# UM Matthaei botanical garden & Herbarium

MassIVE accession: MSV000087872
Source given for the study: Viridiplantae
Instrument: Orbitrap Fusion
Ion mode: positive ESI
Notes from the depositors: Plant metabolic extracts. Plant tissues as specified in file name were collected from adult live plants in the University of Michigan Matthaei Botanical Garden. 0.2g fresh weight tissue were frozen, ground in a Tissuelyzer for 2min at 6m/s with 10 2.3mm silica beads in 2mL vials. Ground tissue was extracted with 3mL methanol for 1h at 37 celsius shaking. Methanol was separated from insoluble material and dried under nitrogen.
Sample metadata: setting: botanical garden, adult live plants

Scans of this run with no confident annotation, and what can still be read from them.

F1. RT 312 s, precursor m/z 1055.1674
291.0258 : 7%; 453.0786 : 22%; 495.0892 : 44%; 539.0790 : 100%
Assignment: The ion is C48H40NaO26+. This ion alone may not settle the call. Some main peaks are unassigned, so the spectrum may be mixed.

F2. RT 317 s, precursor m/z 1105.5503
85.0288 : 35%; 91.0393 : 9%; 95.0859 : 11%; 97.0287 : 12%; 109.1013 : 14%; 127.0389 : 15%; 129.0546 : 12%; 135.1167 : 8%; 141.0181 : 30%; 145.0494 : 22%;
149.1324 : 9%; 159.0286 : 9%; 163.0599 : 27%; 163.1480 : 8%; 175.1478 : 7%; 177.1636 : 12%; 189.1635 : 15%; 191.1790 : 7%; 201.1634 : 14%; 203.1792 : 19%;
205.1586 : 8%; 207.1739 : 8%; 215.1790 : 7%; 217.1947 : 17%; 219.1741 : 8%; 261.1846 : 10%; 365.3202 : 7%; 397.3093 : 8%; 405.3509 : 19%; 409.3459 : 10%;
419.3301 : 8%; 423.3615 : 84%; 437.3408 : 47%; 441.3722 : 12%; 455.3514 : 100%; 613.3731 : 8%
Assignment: Low-mass fragments fit 163.1480 C12H19+, 129.0546 C6H9O3+, 127.0389 C6H7O3+, 109.1013 C8H13+, 97.0287 C5H5O2+, 95.0859 C7H11+, 91.0393 C3H7O3+, 85.0288 C4H5O2+.

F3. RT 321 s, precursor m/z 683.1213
62.8850 : 5%; 64.0074 : 5%; 91.0767 : 7%; 97.9034 : 6%; 99.9782 : 6%; 129.9534 : 5%; 141.9415 : 7%; 150.1544 : 6%; 151.0391 : 24% = C8H7O3+; 173.0209 : 100% = C8H6NaO3+;
222.9752 : 6%; 337.7534 : 8%; 337.7878 : 11%; 365.0480 : 16% = C14H14NaO10+; 383.0584 : 10% = C14H16NaO11+; 487.0832 : 9% = C21H20NaO12+ (C9H8O5 lost); 499.0587 : 7%; 515.0807 : 20%; 532.6056 : 7%; 533.0922 : 28%;
546.2527 : 7%; 573.2350 : 7%; 683.1173 : 28% = C30H28NaO17+ (precursor)
Assignment: Ion formula probably C30H28NaO17+. Confidence 0.51.

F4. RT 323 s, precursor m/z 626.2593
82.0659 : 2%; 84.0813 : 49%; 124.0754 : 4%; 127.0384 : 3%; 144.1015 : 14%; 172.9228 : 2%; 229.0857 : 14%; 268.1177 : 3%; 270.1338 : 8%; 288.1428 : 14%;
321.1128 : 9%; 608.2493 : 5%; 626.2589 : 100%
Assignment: Neutral losses: H2O to 608.2493. Low-mass fragments fit 124.0754 C7H10NO+, 84.0813 C5H10N+. Often a marker: 84.0813 (lysine or pipecolate immonium); isomers are possible. Formula candidates: C34H44NO6S2+ (92% of fragment height).

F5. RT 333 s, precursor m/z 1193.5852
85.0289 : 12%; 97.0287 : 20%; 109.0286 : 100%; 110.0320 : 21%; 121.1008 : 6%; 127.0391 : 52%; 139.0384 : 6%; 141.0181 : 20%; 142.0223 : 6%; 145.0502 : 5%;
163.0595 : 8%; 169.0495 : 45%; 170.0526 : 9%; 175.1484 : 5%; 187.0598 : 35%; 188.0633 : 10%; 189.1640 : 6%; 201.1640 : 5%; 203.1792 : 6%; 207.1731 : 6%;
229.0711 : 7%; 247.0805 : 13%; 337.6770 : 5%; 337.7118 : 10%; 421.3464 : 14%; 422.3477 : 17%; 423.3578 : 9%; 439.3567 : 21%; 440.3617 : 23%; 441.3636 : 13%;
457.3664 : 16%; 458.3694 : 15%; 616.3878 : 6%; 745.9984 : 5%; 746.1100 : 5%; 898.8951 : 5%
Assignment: C57H91O26+; most likely C57H90O26 as [M+H]+. No structure assigned. The selected precursor is its M+2 isotope peak. Confidence 0.87.

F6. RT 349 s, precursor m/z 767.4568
73.0290 : 5% = C3H5O2+; 85.0291 : 5% = C4H5O2+; 95.0859 : 14% = C7H11+; 107.0861 : 5% = C8H11+; 109.1013 : 13% = C8H13+; 121.1015 : 6% = C9H13+; 123.1169 : 6% = C9H15+; 133.0494 : 5% = C5H9O4+; 133.1011 : 5% = C10H13+; 135.1170 : 9%;
141.0181 : 40% = C6H5O4+; 159.0285 : 11% = C6H7O5+; 159.1165 : 6% = C12H15+; 161.1322 : 6%; 163.1479 : 10% = C12H19+; 175.1481 : 9%; 177.1632 : 12%; 187.1483 : 6% = C14H19+; 189.1638 : 13%; 191.1791 : 10% = C14H23+;
201.1636 : 19%; 203.1794 : 25%; 215.1797 : 10% = C16H23+; 217.1944 : 18% = C16H25+; 219.1748 : 5% = C15H23O+; 227.1796 : 5% = C17H23+; 229.1947 : 6% = C17H25+; 233.1898 : 7% = C16H25O+; 243.2092 : 6%; 257.2252 : 6%;
269.2269 : 6% = C20H29+; 365.3203 : 8% = C27H41+; 405.3502 : 29% = C30H45+; 423.3616 : 100% = C30H47O+; 441.3727 : 17% = C30H49O2+; 581.3837 : 8%
Assignment: [M+H]+ of C41H66O13; probably Soyasaponin IV, CC1(C)CC(O)C2(C)CCC3(C)C(=CCC4C5(C)CCC(OC6OC(C(=O)O)C(O)C(O)C6OC6OCC(O)C(O)C6O)C(C)(CO)C5CCC43C)C2C1 or a near isomer. Confidence 0.83.

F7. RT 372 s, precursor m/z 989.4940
85.0289 : 16% = C4H5O2+; 91.0394 : 9% = C3H7O3+; 95.0858 : 5% = C7H11+; 97.0286 : 8% = C5H5O2+; 109.1014 : 8% = C8H13+; 127.0389 : 11% = C6H7O3+; 141.0181 : 20% = C6H5O4+; 145.0494 : 22% = C6H9O4+; 149.1324 : 9%; 159.0286 : 6% = C6H7O5+;
161.1321 : 7%; 163.0599 : 24% = C6H11O5+; 187.1480 : 6% = C14H19+; 189.1637 : 11%; 201.1634 : 8%; 203.1428 : 6% = C14H19O+; 203.1790 : 6%; 205.1577 : 6% = C14H21O+; 215.1790 : 5% = C16H23+; 223.1693 : 4%;
229.1589 : 10% = C16H21O+; 233.1539 : 5% = C15H21O2+; 235.1684 : 6% = C15H23O2+; 247.1691 : 12% = C16H23O2+; 273.1841 : 4% = C18H25O2+; 299.2004 : 4% = C20H27O2+; 395.2938 : 14% = C27H39O2+; 407.3294 : 5% = C29H43O+; 417.3148 : 5% = C30H41O+; 423.3248 : 9% = C29H43O2+;
425.3409 : 14% = C29H45O2+; 435.3253 : 36% = C30H43O2+; 441.3387 : 4%; 453.3357 : 100% = C30H45O3+; 471.3464 : 23% = C30H47O4+; 611.3560 : 5% = C36H51O8+
Assignment: [M+H]+ of C48H76O21; a weak lead is CC1(C)CCC2(C(=O)OC3OC(CO)C(O)C(O)C3O)CCC3(C)C(=CCC4C5(C)CC(O)C(OC6OC(CO)C(O)C(OC7OC(C(=O)O)C(O)C(O)C7O)C6O)C(C)(CO)C5CCC43C)C2C1 or something close to it. Confidence 0.52.

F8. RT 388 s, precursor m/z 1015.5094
85.0289 : 8% = C4H5O2+; 95.0862 : 6% = C7H11+; 97.0286 : 5% = C5H5O2+; 109.1016 : 10% = C8H13+; 127.0393 : 4% = C6H7O3+; 133.0494 : 5% = C5H9O4+; 135.1169 : 5%; 141.0181 : 25% = C6H5O4+; 145.0496 : 7% = C6H9O4+; 159.0284 : 6% = C6H7O5+;
163.0604 : 4%; 163.1475 : 4%; 175.1478 : 4%; 177.1639 : 11%; 187.1481 : 5% = C14H19+; 189.1633 : 7%; 191.1792 : 4% = C14H23+; 201.1630 : 13%; 203.1795 : 15%; 205.1587 : 5% = C14H21O+;
205.1944 : 4%; 207.1750 : 3%; 215.1801 : 5% = C16H23+; 217.1948 : 11% = C16H25+; 227.1788 : 3%; 229.1938 : 4%; 243.2097 : 5% = C18H27+; 255.2117 : 4%; 269.2256 : 3%; 295.2425 : 3%;
365.3196 : 6% = C27H41+; 405.3508 : 24% = C30H45+; 423.3612 : 100% = C30H47O+; 509.3640 : 4% = C33H49O4+; 581.3844 : 13% = C36H53O6+; 599.3923 : 5% = C36H55O7+
Assignment: C50H79O21+; most likely C50H78O21 as [M+H]+. No structure assigned. Confidence 0.75.

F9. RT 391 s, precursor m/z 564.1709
55.0549 : 4%; 83.0496 : 29% = C5H7O+; 105.0337 : 20% = C7H5O+; 151.0388 : 100% = C8H7O3+; 257.0652 : 3%
Assignment: C26H30NO13+; most likely C26H26O13 as [M+NH4]+. No structure assigned. Confidence 0.88.

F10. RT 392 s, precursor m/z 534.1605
55.0550 : 6% = C4H7+; 83.0496 : 47% = C5H7O+; 105.0337 : 38% = C7H5O+; 121.0285 : 100% = C7H5O2+; 184.0730 : 6%; 251.0547 : 5% = C12H11O6+; 257.0645 : 5%; 295.0441 : 4% = C13H11O8+
Assignment: C25H28NO12+; most likely C25H24O12 as [M+NH4]+. No structure assigned. Confidence 0.79.

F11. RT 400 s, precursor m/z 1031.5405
85.0288 : 5% = C4H5O2+; 95.0860 : 5% = C7H11+; 97.0287 : 6% = C5H5O2+; 109.1014 : 5% = C8H13+; 133.0494 : 5% = C5H9O4+; 141.0181 : 17% = C6H5O4+; 145.0493 : 5% = C6H9O4+; 149.1327 : 3%; 159.0285 : 5% = C6H7O5+; 163.1481 : 4% = C12H19+;
175.1478 : 3%; 177.1635 : 6%; 189.1636 : 6%; 191.1794 : 4%; 201.1635 : 9%; 203.1793 : 10%; 205.1585 : 4%; 215.1788 : 5% = C16H23+; 217.1946 : 10% = C16H25+; 227.1792 : 3%;
229.1947 : 4%; 243.2102 : 5% = C18H27+; 257.2250 : 3%; 269.2270 : 4%; 365.3196 : 6% = C27H41+; 405.3510 : 24% = C30H45+; 423.3615 : 100% = C30H47O+; 511.3784 : 4% = C33H51O4+; 581.3837 : 12% = C36H53O6+; 599.3942 : 10% = C36H55O7+
Assignment: C51H83O21+; most likely C51H82O21 as [M+H]+. No structure assigned. Confidence 0.85.

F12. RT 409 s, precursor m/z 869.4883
95.0858 : 6% = C7H11+; 97.0288 : 4%; 109.1015 : 4% = C8H13+; 121.1015 : 3%; 135.1167 : 4%; 141.0180 : 18% = C6H5O4+; 149.1323 : 4%; 159.0289 : 4%; 161.1323 : 4%; 163.1483 : 4% = C12H19+;
177.1638 : 9%; 187.1476 : 4%; 189.1638 : 7%; 191.1793 : 4% = C14H23+; 201.1635 : 11%; 203.1793 : 12%; 205.1591 : 4% = C14H21O+; 207.1749 : 3%; 215.1797 : 4%; 217.1944 : 8% = C16H25+;
219.1742 : 3%; 229.1953 : 5% = C17H25+; 243.2101 : 6% = C18H27+; 255.2106 : 4% = C19H27+; 269.2263 : 3%; 365.3200 : 9% = C27H41+; 405.3513 : 22% = C30H45+; 423.3617 : 100% = C30H47O+; 511.3765 : 4% = C33H51O4+; 581.3839 : 7% = C36H53O6+;
599.3951 : 7% = C36H55O7+
Assignment: C45H73O16+; most likely C45H72O16 as [M+H]+. No structure assigned. Confidence 0.84.

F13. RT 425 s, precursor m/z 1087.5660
83.0499 : 6% = C5H7O+; 85.0289 : 24% = C4H5O2+; 95.0862 : 4%; 109.1016 : 4%; 111.0440 : 13% = C6H7O2+; 127.0396 : 5% = C6H7O3+; 129.0545 : 21% = C6H9O3+; 135.1172 : 4%; 141.0181 : 16% = C6H5O4+; 145.0496 : 6% = C6H9O4+;
147.0652 : 9% = C6H11O4+; 149.1329 : 4%; 159.0290 : 5% = C6H7O5+; 161.1321 : 4%; 163.0598 : 11% = C6H11O5+; 175.1488 : 4%; 177.1637 : 6%; 189.1642 : 5%; 201.1629 : 7%; 203.1804 : 7%;
215.1799 : 7% = C16H23+; 219.1741 : 10% = C15H23O+; 239.0914 : 8% = C12H15O5+; 245.1891 : 16% = C17H25O+; 271.2057 : 3%; 273.2234 : 6%; 275.1135 : 4% = C12H19O7+; 285.2224 : 4% = C20H29O+; 293.1237 : 5% = C12H21O8+; 305.0873 : 5% = C12H17O9+;
381.3166 : 9% = C27H41O+; 403.3389 : 4%; 409.3492 : 6%; 421.3461 : 45% = C30H45O+; 439.3567 : 100% = C30H47O2+; 597.3813 : 12%
Assignment: C54H87O22+; most likely C54H86O22 as [M+H]+. No structure assigned. Class: Prenol lipids. Confidence 0.72.

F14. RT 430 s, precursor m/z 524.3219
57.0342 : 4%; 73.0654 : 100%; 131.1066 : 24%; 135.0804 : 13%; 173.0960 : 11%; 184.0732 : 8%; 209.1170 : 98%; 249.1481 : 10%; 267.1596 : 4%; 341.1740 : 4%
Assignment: Formula candidates: C28H46NO8+ (92% of fragment height). If C28H46NO8+: main product ions: 249.1481 C15H21O3+, 209.1170 C12H17O3+, 173.0960 C12H13O+, 135.0804 C9H11O+, 131.1066 C7H15O2+, 73.0654 C4H9O+, 57.0342 C3H5O+.

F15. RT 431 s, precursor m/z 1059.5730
85.0288 : 18% = C4H5O2+; 95.0859 : 6% = C7H11+; 109.1012 : 7% = C8H13+; 111.0442 : 6% = C6H7O2+; 113.0232 : 4%; 127.0391 : 5% = C6H7O3+; 129.0546 : 9% = C6H9O3+; 135.1168 : 3%; 147.0649 : 7% = C6H11O4+; 155.0337 : 95% = C7H7O4+;
159.0284 : 7% = C6H7O5+; 163.1482 : 4% = C12H19+; 173.0444 : 32% = C7H9O5+; 175.1479 : 5%; 177.1643 : 9%; 189.1636 : 7%; 191.0548 : 35% = C7H11O6+; 191.1793 : 5% = C14H23+; 201.1636 : 7%; 203.1796 : 12%;
205.1580 : 4%; 215.1791 : 3%; 217.1942 : 12% = C16H25+; 227.1790 : 4%; 229.1944 : 4% = C17H25+; 243.2105 : 5% = C18H27+; 255.2101 : 4% = C19H27+; 257.2265 : 4% = C19H29+; 301.0920 : 5% = C13H17O8+; 319.1034 : 3%;
365.3216 : 7% = C27H41+; 405.3504 : 30% = C30H45+; 423.3618 : 100% = C30H47O+; 441.3705 : 5%; 511.3821 : 4% = C26H55O9+; 613.4057 : 4%
Assignment: C53H87O21+; most likely C53H86O21 as [M+H]+. No structure assigned. Confidence 0.84.

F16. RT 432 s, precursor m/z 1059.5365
85.0288 : 11% = C4H5O2+; 91.0393 : 5% = C3H7O3+; 95.0858 : 5% = C7H11+; 97.0287 : 5% = C5H5O2+; 109.1013 : 9% = C8H13+; 119.0340 : 9% = C4H7O4+; 121.1015 : 3%; 127.0389 : 8% = C6H7O3+; 133.1010 : 4%; 141.0181 : 15% = C6H5O4+;
145.0493 : 15% = C6H9O4+; 149.1324 : 4%; 159.0286 : 5% = C6H7O5+; 161.1326 : 5%; 163.0599 : 16% = C6H11O5+; 163.1478 : 4% = C12H19+; 175.1480 : 3%; 177.1640 : 8%; 187.1477 : 4%; 189.1637 : 9%;
191.1798 : 4% = C14H23+; 201.1635 : 10%; 203.1792 : 14%; 205.1600 : 4%; 215.1792 : 5% = C16H23+; 217.1950 : 12% = C16H25+; 229.1947 : 5% = C17H25+; 243.2099 : 6% = C18H27+; 257.2260 : 4%; 269.2264 : 5% = C20H29+;
365.3210 : 7% = C27H41+; 405.3509 : 25% = C30H45+; 423.3617 : 100% = C30H47O+; 581.3832 : 10%; 599.3960 : 6% = C36H55O7+
Assignment: C52H83O22+; most likely C52H82O22 as [M+H]+. No structure assigned. Confidence 0.73.
